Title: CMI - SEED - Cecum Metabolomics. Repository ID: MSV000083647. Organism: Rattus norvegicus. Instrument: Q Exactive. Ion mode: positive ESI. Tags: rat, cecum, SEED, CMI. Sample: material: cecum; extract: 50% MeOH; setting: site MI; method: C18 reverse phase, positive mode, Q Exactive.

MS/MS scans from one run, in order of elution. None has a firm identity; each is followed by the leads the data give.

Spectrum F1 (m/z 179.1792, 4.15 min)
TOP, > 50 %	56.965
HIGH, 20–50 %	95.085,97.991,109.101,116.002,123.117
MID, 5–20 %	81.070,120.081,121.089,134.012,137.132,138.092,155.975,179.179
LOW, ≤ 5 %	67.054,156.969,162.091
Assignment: Ion formula C13H23+; adduct and structure open. Some main peaks are unassigned, so the spectrum may be mixed.

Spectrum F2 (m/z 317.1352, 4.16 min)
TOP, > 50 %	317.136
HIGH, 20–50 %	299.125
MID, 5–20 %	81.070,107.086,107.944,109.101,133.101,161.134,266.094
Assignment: Tentative composition C16H22NaO5+.
Fragment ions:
317.136: C16H22NaO5+ precursor
299.125: C16H20NaO4+ loss of H2O
133.101: C10H13+ loss of C6H9NaO5
109.101: C8H13+
107.086: C8H11+
81.070: C6H9+

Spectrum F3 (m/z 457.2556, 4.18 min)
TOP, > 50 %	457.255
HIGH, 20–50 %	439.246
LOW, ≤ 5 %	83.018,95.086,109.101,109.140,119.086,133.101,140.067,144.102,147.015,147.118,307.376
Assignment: Tentative composition C25H38NaO6+.
Fragment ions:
457.255: C25H38NaO6+ precursor
439.246: C25H36NaO5+ loss of H2O
147.118: C11H15+
133.101: C10H13+
119.086: C9H11+
109.101: C8H13+
95.086: C7H11+
